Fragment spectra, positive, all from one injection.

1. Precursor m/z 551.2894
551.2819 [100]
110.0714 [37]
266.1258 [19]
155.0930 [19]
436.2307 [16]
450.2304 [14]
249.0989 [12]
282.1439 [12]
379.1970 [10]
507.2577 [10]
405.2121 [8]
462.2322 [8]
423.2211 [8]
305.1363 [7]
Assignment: Tentative composition C24H41N5NaO8+. What was isolated is the M+1 isotope of that ion. (p = 0.51). Retention time: 96 s.

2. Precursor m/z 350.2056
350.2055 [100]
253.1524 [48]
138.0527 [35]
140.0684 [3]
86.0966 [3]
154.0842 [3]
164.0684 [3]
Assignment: C16H29N3NaO4+; most likely C16H29N3O4 as [M+Na]+. No structure assigned. (p = 0.99). Retention time: 104 s.
Structure candidates for C16H29N3O4 [M+Na]+, most likely first: Val-Leu-Pro, CC(C)CC(NC(=O)C(N)C(C)C)C(=O)N1CCCC1C(=O)O: 0.22 | Val-Ile-Pro, CCC(C)C(NC(=O)C(N)C(C)C)C(=O)N1CCCC1C(=O)O: 0.14 | none of these: 0.64
Annotated peaks: m/z 86.0966 C5H12N+ | m/z 138.0527 C5H9NNaO2+ | m/z 140.0684 C5H11NNaO2+ | m/z 154.0842 C6H13NNaO2+ (C10H16N2O2 lost) | m/z 164.0684 C7H11NNaO2+ (C9H18N2O2 lost) | m/z 253.1524 C11H22N2NaO3+ (C5H7NO lost) | m/z 350.2055 C16H29N3NaO4+ (precursor)

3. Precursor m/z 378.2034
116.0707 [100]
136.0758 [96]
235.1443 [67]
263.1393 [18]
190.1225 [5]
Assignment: Tentatively Tyr-Val-Pro, CC(C)C(NC(=O)C(N)Cc1ccc(O)cc1)C(=O)N1CCCC1C(=O)O or a related isomer (C19H27N3O5, [M+H]+). Class: Carboxylic acids and derivatives. (p = 0.52). Retention time: 91 s.
Structure candidates for C19H27N3O5 [M+H]+, most likely first: Val-Tyr-Pro, CC(C)C(N)C(=O)NC(Cc1ccc(O)cc1)C(=O)N1CCCC1C(=O)O: 0.27 | Tyr-Val-Pro, CC(C)C(NC(=O)C(N)Cc1ccc(O)cc1)C(=O)N1CCCC1C(=O)O: 0.20 | none of these: 0.53
Annotated peaks: m/z 116.0707 C5H10NO2+ | m/z 136.0758 C8H10NO+ | m/z 190.1225 C12H16NO+ (C7H12N2O4 lost) | m/z 235.1443 C13H19N2O2+ (C6H9NO3 lost) | m/z 263.1393 C14H19N2O3+ (C5H9NO2 lost)

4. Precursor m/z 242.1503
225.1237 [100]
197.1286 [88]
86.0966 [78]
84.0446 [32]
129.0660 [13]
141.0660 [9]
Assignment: Tentatively CC(C)CC1NC(=O)C(CCC(N)=O)NC1=O or a related isomer (C11H19N3O3, [M+H]+). (p = 0.64). Retention time: 81 s.
Structure candidates for C11H19N3O3 [M+H]+, most likely first: CC(C)CC1NC(=O)C(CCC(N)=O)NC1=O: 0.64 | 3-(5-butan-2-yl-3,6-dioxopiperazin-2-yl)propanamide, CCC(C)C1NC(=O)C(CCC(N)=O)NC1=O (in silico): 0.03 | none of these: 0.33
Annotated peaks: m/z 84.0446 C4H6NO+ (C7H14N2O2 lost) | m/z 86.0966 C5H12N+ (C6H8N2O3 lost) | m/z 129.0660 C5H9N2O2+ (C6H11NO lost) | m/z 141.0660 C6H9N2O2+ (C5H11NO lost) | m/z 197.1286 C10H17N2O2+ (CH3NO lost) | m/z 225.1237 C11H17N2O3+ (NH3 lost)

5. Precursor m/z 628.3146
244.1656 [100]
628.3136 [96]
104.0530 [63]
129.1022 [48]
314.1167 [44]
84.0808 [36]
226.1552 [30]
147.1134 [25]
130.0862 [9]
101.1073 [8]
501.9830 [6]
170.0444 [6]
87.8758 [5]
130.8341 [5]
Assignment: C27H46N7O8S+; most likely C27H45N7O8S as [M+H]+. No structure assigned. Class: Polypeptides. (p = 0.86). Retention time: 93 s.
Structure candidates for C27H45N7O8S [M+H]+, most likely first: CSCCC(NC(=O)C(C)NC(=O)C1CCC(=O)N1)C(=O)NC(C)C(=O)N1CCCC1C(=O)NC(CCCCN)C(=O)O (in silico): 0.14 | none of these: 0.86
Annotated peaks: m/z 84.0808 C5H10N+ | m/z 101.1073 C5H13N2+ | m/z 104.0530 C4H10NS+ | m/z 129.1022 C6H13N2O+ | m/z 130.0862 C6H12NO2+ | m/z 147.1134 C6H15N2O2+ | m/z 170.0444 C7H8NO4+ | m/z 226.1552 C11H20N3O2+ | m/z 244.1656 C11H22N3O3+ | m/z 628.3136 C27H46N7O8S+ (precursor)

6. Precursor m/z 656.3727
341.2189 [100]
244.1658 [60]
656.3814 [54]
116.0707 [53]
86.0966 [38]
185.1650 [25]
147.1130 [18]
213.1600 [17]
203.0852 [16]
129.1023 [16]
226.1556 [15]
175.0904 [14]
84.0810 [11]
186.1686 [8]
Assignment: Small ions: 116.0707 C5H10NO2+, 86.0966 C5H12N+, 84.0810 C5H10N+. Retention time: 101 s.

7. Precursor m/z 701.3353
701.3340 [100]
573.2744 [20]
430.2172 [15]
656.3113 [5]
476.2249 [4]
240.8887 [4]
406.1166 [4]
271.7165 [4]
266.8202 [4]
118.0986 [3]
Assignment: Tentative composition C29H46N10NaO9+. (p = 0.61). Retention time: 74 s.
Structure candidates for C29H46N10O9 [M+Na]+, most likely first: CC(C)CC(NC(=O)CNC(=O)C(CCC(N)=O)NC(=O)C(N)Cc1cnc[nH]1)C(=O)N1CCCC1C(=O)NC(CCC(N)=O)C(=O)O: 0.10 | none of these: 0.90
Annotated peaks: m/z 406.1166 C9H19N8NaO9+• | m/z 656.3113 C28H43N9NaO8+ (CH3NO lost) | m/z 701.3340 C29H46N10NaO9+ (precursor)

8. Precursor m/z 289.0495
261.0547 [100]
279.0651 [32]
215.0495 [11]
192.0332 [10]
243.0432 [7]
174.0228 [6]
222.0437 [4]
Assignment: Mass differences fit CO to 261.0547, C2H2O3 to 215.0495. Retention time: 75 s.

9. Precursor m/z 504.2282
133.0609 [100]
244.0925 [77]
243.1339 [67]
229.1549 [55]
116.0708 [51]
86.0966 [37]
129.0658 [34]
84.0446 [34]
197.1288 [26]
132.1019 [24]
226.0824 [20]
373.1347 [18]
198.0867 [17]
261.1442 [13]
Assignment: C20H34N5O10+; most likely C20H33N5O10 as [M+H]+. No structure assigned. This scan alone may not settle the call. (p = 0.73). Retention time: 77 s.
Annotated peaks: m/z 84.0446 C4H6NO+ | m/z 86.0966 C5H12N+ | m/z 116.0708 C5H10NO2+ | m/z 129.0658 C5H9N2O2+ | m/z 132.1019 C6H14NO2+ | m/z 133.0609 C4H9N2O3+ | m/z 197.1288 C10H17N2O2+ | m/z 198.0867 C8H12N3O3+ | m/z 226.0824 C9H12N3O4+ | m/z 229.1549 C11H21N2O3+ | m/z 243.1339 C11H19N2O4+ | m/z 244.0925 C9H14N3O5+ | m/z 261.1442 C11H21N2O5+ | m/z 373.1347 C14H21N4O8+ (C6H13NO2 lost)

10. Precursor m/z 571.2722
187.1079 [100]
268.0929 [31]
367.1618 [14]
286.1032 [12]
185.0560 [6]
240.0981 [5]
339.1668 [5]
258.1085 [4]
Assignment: C24H39N6O10+; most likely C24H38N6O10 as [M+H]+. No structure assigned. (p = 0.83). Retention time: 85 s.
Annotated peaks: m/z 185.0560 C7H9N2O4+ | m/z 187.1079 C8H15N2O3+ | m/z 240.0981 C10H14N3O4+ | m/z 258.1085 C10H16N3O5+ | m/z 268.0929 C11H14N3O5+ | m/z 286.1032 C11H16N3O6+

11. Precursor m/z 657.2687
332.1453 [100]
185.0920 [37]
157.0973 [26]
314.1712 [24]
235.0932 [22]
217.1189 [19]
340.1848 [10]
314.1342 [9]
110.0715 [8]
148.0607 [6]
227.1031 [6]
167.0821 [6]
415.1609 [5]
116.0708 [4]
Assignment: C27H41N6O13+; most likely C27H40N6O13 as [M+H]+. No structure assigned. (p = 0.90). Retention time: 108 s.
Structure candidates for C27H40N6O13 [M+H]+, most likely first: CC(C)C(NC(=O)C(CC(=O)O)NC(=O)C1CCC(=O)N1)C(=O)N1CCCC1C(=O)NC(CO)C(=O)NC(CCC(=O)O)C(=O)O (in silico): 0.22 | none of these: 0.78
Annotated peaks: m/z 110.0715 C5H8N3+ | m/z 116.0708 C5H10NO2+ | m/z 148.0607 C5H10NO4+ | m/z 157.0973 C7H13N2O2+ | m/z 167.0821 C8H11N2O2+ | m/z 185.0920 C8H13N2O3+ | m/z 314.1342 C13H20N3O6+ | m/z 314.1712 C14H24N3O5+

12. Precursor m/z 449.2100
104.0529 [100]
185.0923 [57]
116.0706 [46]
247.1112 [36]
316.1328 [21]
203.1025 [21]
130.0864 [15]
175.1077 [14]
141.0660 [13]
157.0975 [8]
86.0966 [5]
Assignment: Tentatively CSCCC(NC(=O)C(NC(=O)C(N)C(C)O)C(C)O)C(=O)N1CCCC1C(=O)O or a related isomer (C18H32N4O7S, [M+H]+). Class: Carboxylic acids and derivatives. (p = 0.55). Retention time: 92 s.
Structure candidates for C18H32N4O7S [M+H]+, most likely first: CSCCC(NC(=O)C(NC(=O)C(N)C(C)O)C(C)O)C(=O)N1CCCC1C(=O)O: 0.55 | none of these: 0.45
Annotated peaks: m/z 86.0966 C5H12N+ | m/z 104.0529 C4H10NS+ | m/z 116.0706 C5H10NO2+ | m/z 130.0864 C6H12NO2+ | m/z 141.0660 C6H9N2O2+ | m/z 157.0975 C7H13N2O2+ | m/z 175.1077 C7H15N2O3+ | m/z 185.0923 C8H13N2O3+ | m/z 203.1025 C8H15N2O4+ | m/z 247.1112 C10H19N2O3S+ | m/z 316.1328 C13H22N3O4S+ (C5H11NO3 lost)

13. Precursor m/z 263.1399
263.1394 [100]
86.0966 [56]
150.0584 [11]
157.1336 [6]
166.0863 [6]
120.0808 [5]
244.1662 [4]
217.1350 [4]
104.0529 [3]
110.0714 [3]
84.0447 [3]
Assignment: Candidate ion formulas, none certain: C14H19N2O3+ (score 0.89, explains 68%). If C14H19N2O3+: fragment formulas: 217.1350 C13H17N2O+, 166.0863 C9H12NO2+, 120.0808 C8H10N+, 86.0966 C5H12N+, 84.0447 C4H6NO+. Retention time: 87 s.

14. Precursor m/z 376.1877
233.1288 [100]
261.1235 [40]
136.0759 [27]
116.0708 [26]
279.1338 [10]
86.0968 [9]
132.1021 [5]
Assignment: [M+H]+ of C19H25N3O5; probably Pro-Tyr-Pro, O=C(NC(Cc1ccc(O)cc1)C(=O)N1CCCC1C(=O)O)C1CCCN1 or a near isomer. (p = 0.73). Retention time: 86 s.
Structure candidates for C19H25N3O5 [M+H]+, most likely first: Pro-Tyr-Pro, O=C(NC(Cc1ccc(O)cc1)C(=O)N1CCCC1C(=O)O)C1CCCN1: 0.73 | none of these: 0.27
Annotated peaks: m/z 86.0968 C5H12N+ | m/z 116.0708 C5H10NO2+ | m/z 132.1021 C6H14NO2+ | m/z 136.0759 C8H10NO+ | m/z 233.1288 C13H17N2O2+ (C6H9NO3 lost) | m/z 261.1235 C14H17N2O3+ (C5H9NO2 lost) | m/z 279.1338 C14H19N2O4+ (C5H7NO lost)

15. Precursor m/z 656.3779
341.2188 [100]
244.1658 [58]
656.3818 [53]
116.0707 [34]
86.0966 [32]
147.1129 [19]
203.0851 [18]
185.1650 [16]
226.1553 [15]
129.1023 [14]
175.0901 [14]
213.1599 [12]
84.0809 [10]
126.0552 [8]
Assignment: Tentative composition C30H54N7O7S+. (p = 0.67). Retention time: 99 s.
Annotated peaks: m/z 84.0809 C5H10N+ | m/z 86.0966 C5H12N+ | m/z 116.0707 C5H10NO2+ | m/z 126.0552 C6H8NO2+ | m/z 129.1023 C6H13N2O+ | m/z 147.1129 C6H15N2O2+ | m/z 175.0901 C7H15N2OS+ | m/z 185.1650 C10H21N2O+ | m/z 213.1599 C11H21N2O2+ | m/z 226.1553 C11H20N3O2+ | m/z 244.1658 C11H22N3O3+ | m/z 341.2188 C16H29N4O4+ | m/z 656.3818 C30H54N7O7S+ (precursor)

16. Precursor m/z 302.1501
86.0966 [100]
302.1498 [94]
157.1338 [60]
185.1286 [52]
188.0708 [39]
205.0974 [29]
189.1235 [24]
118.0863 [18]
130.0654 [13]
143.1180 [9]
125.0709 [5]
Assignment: Tentatively prolyltryptophan, O=C(O)C(Cc1c[nH]c2ccccc12)NC(=O)C1CCCN1 or a related isomer (C16H19N3O3, [M+H]+). Class: Carboxylic acids and derivatives. (p = 0.68). Retention time: 112 s.
Structure candidates for C16H19N3O3 [M+H]+, most likely first: prolyltryptophan, O=C(O)C(Cc1c[nH]c2ccccc12)NC(=O)C1CCCN1: 0.68 | none of these: 0.32
Annotated peaks: m/z 86.0966 C5H12N+ | m/z 118.0863 C5H12NO2+ (C11H8N2O lost) | m/z 125.0709 C6H9N2O+ (C10H11NO2 lost) | m/z 130.0654 C9H8N+ (C7H12N2O3 lost) | m/z 143.1180 C7H15N2O+ (C9H5NO2 lost) | m/z 188.0708 C11H10NO2+ (C5H10N2O lost) | m/z 205.0974 C11H13N2O2+ (C5H7NO lost) | m/z 302.1498 C16H20N3O3+ (precursor)

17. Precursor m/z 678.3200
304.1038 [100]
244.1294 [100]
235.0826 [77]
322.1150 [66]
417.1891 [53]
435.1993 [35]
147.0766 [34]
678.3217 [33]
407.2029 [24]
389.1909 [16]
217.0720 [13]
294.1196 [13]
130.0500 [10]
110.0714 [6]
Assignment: Tentative composition C29H44N9O10+. Class: Polypeptides. (p = 0.85). Retention time: 85 s.
Annotated peaks: m/z 110.0714 C5H8N3+ | m/z 130.0500 C5H8NO3+ | m/z 147.0766 C5H11N2O3+ | m/z 678.3217 C29H44N9O10+ (precursor)

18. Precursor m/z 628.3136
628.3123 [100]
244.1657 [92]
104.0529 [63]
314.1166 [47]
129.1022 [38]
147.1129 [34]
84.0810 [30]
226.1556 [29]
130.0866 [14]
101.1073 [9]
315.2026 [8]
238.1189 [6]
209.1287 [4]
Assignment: C27H46N7O8S+; most likely C27H45N7O8S as [M+H]+. No structure assigned. (p = 0.88). Retention time: 76 s.
Structure candidates for C27H45N7O8S [M+H]+, most likely first: CSCCC(NC(=O)C(C)NC(=O)C1CCC(=O)N1)C(=O)NC(C)C(=O)N1CCCC1C(=O)NC(CCCCN)C(=O)O (in silico): 0.14 | none of these: 0.86
Annotated peaks: m/z 84.0810 C5H10N+ | m/z 101.1073 C5H13N2+ | m/z 104.0529 C4H10NS+ | m/z 129.1022 C6H13N2O+ | m/z 130.0866 C6H12NO2+ | m/z 147.1129 C6H15N2O2+ | m/z 209.1287 C11H17N2O2+ | m/z 226.1556 C11H20N3O2+ | m/z 238.1189 C11H16N3O3+ | m/z 244.1657 C11H22N3O3+ | m/z 315.2026 C14H27N4O4+ | m/z 628.3123 C27H46N7O8S+ (precursor)

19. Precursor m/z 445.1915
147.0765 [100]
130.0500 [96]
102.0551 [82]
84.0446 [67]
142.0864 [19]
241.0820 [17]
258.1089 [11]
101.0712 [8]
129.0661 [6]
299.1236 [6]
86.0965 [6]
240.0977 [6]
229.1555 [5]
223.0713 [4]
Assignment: Probably not a sample metabolite as such: magnesium adduct ion, MgC16H36NO9Cl+. (p = 0.55). Retention time: 98 s.

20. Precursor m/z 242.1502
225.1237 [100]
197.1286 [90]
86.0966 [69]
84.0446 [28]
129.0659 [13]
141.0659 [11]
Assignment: Tentatively CC(C)CC1NC(=O)C(CCC(N)=O)NC1=O or a related isomer (C11H19N3O3, [M+H]+). Class: Carboxylic acids and derivatives. (p = 0.64). Retention time: 76 s.
Structure candidates for C11H19N3O3 [M+H]+, most likely first: CC(C)CC1NC(=O)C(CCC(N)=O)NC1=O: 0.64 | 3-(5-butan-2-yl-3,6-dioxopiperazin-2-yl)propanamide, CCC(C)C1NC(=O)C(CCC(N)=O)NC1=O (in silico): 0.03 | none of these: 0.33
Annotated peaks: m/z 84.0446 C4H6NO+ (C7H14N2O2 lost) | m/z 86.0966 C5H12N+ (C6H8N2O3 lost) | m/z 129.0659 C5H9N2O2+ (C6H11NO lost) | m/z 141.0659 C6H9N2O2+ (C5H11NO lost) | m/z 197.1286 C10H17N2O2+ (CH3NO lost) | m/z 225.1237 C11H17N2O3+ (NH3 lost)

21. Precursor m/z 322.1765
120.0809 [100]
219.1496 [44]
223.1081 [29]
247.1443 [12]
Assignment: [M+H]+ of C16H23N3O4; probably Val-Phe-Gly, CC(C)C(N)C(=O)NC(Cc1ccccc1)C(=O)NCC(=O)O or a near isomer. Class: Polypeptides. (p = 0.78). Retention time: 89 s.
Structure candidates for C16H23N3O4 [M+H]+, most likely first: Val-Phe-Gly, CC(C)C(N)C(=O)NC(Cc1ccccc1)C(=O)NCC(=O)O: 0.78 | none of these: 0.22
Annotated peaks: m/z 120.0809 C8H10N+ | m/z 219.1496 C13H19N2O+ (C3H5NO3 lost) | m/z 223.1081 C11H15N2O3+ (C5H9NO lost) | m/z 247.1443 C14H19N2O2+ (C2H5NO2 lost)

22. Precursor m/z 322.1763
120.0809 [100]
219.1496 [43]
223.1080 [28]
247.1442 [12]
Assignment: [M+H]+ of C16H23N3O4; probably Val-Phe-Gly, CC(C)C(N)C(=O)NC(Cc1ccccc1)C(=O)NCC(=O)O or a near isomer. Class: Polypeptides. (p = 0.78). Retention time: 83 s.
Structure candidates for C16H23N3O4 [M+H]+, most likely first: Val-Phe-Gly, CC(C)C(N)C(=O)NC(Cc1ccccc1)C(=O)NCC(=O)O: 0.78 | none of these: 0.22
Annotated peaks: m/z 120.0809 C8H10N+ | m/z 219.1496 C13H19N2O+ (C3H5NO3 lost) | m/z 223.1080 C11H15N2O3+ (C5H9NO lost) | m/z 247.1442 C14H19N2O2+ (C2H5NO2 lost)

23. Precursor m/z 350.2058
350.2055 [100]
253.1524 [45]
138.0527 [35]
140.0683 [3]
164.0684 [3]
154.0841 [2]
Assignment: C16H29N3NaO4+; most likely C16H29N3O4 as [M+Na]+. No structure assigned. (p = 0.99). Retention time: 98 s.
Structure candidates for C16H29N3O4 [M+Na]+, most likely first: Val-Leu-Pro, CC(C)CC(NC(=O)C(N)C(C)C)C(=O)N1CCCC1C(=O)O: 0.22 | Val-Ile-Pro, CCC(C)C(NC(=O)C(N)C(C)C)C(=O)N1CCCC1C(=O)O: 0.14 | none of these: 0.64
Annotated peaks: m/z 138.0527 C5H9NNaO2+ | m/z 140.0683 C5H11NNaO2+ | m/z 154.0841 C6H13NNaO2+ (C10H16N2O2 lost) | m/z 164.0684 C7H11NNaO2+ (C9H18N2O2 lost) | m/z 253.1524 C11H22N2NaO3+ (C5H7NO lost) | m/z 350.2055 C16H29N3NaO4+ (precursor)

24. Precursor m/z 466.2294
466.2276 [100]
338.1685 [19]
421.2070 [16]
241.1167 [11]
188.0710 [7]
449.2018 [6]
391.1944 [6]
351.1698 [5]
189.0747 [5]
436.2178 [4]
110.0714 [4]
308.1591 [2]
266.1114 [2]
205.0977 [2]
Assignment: C19H33N5NaO7+; most likely C19H33N5O7 as [M+Na]+. No structure assigned. This scan alone may not settle the call. (p = 0.89). Retention time: 72 s.
Annotated peaks: m/z 110.0714 C5H8N3+ | m/z 188.0710 C11H10NO2+ | m/z 241.1167 C9H18N2NaO4+ | m/z 391.1944 C17H28N4NaO5+ (C2H5NO2 lost) | m/z 421.2070 C18H30N4NaO6+ (CH3NO lost) | m/z 436.2178 C18H31N5NaO6+ (CH2O lost) | m/z 449.2018 C19H30N4NaO7+ (NH3 lost) | m/z 466.2276 C19H33N5NaO7+ (precursor)

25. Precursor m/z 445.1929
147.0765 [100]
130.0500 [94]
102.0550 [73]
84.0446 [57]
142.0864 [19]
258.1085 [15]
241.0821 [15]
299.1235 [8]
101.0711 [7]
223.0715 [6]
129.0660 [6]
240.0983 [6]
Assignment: Probably not a sample metabolite as such: magnesium adduct ion, MgC16H36NO9Cl+. (p = 0.55). Retention time: 103 s.

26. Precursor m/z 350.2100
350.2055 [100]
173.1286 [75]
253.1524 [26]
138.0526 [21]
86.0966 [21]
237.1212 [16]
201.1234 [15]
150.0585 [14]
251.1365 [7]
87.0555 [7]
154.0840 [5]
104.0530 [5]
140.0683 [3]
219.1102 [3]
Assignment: Small ions: 87.0555 C3H7N2O+, 86.0966 C5H12N+. Retention time: 111 s.

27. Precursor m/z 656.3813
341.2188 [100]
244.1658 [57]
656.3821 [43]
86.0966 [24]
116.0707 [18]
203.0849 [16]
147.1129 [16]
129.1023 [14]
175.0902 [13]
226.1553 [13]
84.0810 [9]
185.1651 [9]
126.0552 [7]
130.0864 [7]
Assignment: Small ions: 147.1129 C6H15N2O2+, 116.0707 C5H10NO2+, 86.0966 C5H12N+, 84.0810 C5H10N+. Retention time: 99 s.

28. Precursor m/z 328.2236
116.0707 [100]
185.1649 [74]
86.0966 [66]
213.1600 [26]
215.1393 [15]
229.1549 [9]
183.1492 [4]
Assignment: Tentatively Leu-Val-Pro, CC(C)CC(N)C(=O)NC(C(=O)N1CCCC1C(=O)O)C(C)C or a related isomer (C16H29N3O4, [M+H]+). (p = 0.52). Retention time: 109 s.
Structure candidates for C16H29N3O4 [M+H]+, most likely first: Ile-Val-Pro, CCC(C)C(N)C(=O)NC(C(=O)N1CCCC1C(=O)O)C(C)C: 0.10 | Val-Ile-Pro, CCC(C)C(NC(=O)C(N)C(C)C)C(=O)N1CCCC1C(=O)O: 0.08 | Leu-Val-Pro, CC(C)CC(N)C(=O)NC(C(=O)N1CCCC1C(=O)O)C(C)C: 0.06 | Val-Leu-Pro, CC(C)CC(NC(=O)C(N)C(C)C)C(=O)N1CCCC1C(=O)O: 0.04 | none of these: 0.72
Annotated peaks: m/z 86.0966 C5H12N+ | m/z 116.0707 C5H10NO2+ | m/z 183.1492 C10H19N2O+ (C6H11NO3 lost) | m/z 185.1649 C10H21N2O+ (C6H9NO3 lost) | m/z 213.1600 C11H21N2O2+ (C5H9NO2 lost) | m/z 215.1393 C10H19N2O3+ (C6H11NO lost) | m/z 229.1549 C11H21N2O3+ (C5H9NO lost)

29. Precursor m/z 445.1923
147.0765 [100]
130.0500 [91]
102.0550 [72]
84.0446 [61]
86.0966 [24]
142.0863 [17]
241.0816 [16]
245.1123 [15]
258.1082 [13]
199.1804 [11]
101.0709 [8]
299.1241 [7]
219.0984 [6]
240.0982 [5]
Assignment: Probably not a sample metabolite as such: magnesium adduct ion, MgC16H36NO9Cl+. (p = 0.55). Retention time: 91 s.

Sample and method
Mass spectrometer: Q Exactive
Medium: LB agar
Run type: medium control
Dataset: Pseud Bac timecourse 2
